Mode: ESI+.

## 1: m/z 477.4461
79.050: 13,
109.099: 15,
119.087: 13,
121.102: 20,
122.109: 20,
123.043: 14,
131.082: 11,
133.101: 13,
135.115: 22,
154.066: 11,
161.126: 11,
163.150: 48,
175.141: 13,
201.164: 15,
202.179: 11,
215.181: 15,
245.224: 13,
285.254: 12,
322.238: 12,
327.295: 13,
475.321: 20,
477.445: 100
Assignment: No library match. Formula: undetermined. Low-mass fragments fit 133.101 C10H13+. Observed at 563 s.

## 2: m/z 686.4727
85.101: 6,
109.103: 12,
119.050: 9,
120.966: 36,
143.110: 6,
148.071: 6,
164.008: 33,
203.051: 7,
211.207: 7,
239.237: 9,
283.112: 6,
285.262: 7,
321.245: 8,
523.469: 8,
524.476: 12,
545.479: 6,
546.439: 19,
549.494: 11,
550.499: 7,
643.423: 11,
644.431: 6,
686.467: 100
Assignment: Ion formula C35H70NNaO8P+; adduct and structure open. Observed at 499 s.

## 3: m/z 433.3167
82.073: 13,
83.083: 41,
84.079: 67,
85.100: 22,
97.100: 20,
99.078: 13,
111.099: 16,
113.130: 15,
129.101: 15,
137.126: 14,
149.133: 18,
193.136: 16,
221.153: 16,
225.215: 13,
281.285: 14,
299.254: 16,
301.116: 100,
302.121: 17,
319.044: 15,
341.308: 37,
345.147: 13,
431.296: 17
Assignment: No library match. Formula: undetermined. Low-mass fragments fit 149.133 C11H17+, 97.100 C7H13+, 85.100 C6H13+. Observed at 529 s.

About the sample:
Source given for the study: Homo sapiens
Mass spectrometer: maXis
This injection: medium: brain heart infusion broth; setting: aerobic; extract: SPE, 100% methanol elution; method: C18 reverse phase, positive ESI, maXis Impact HD; material: culture supernatant
Dataset: HMP cultures full set
MassIVE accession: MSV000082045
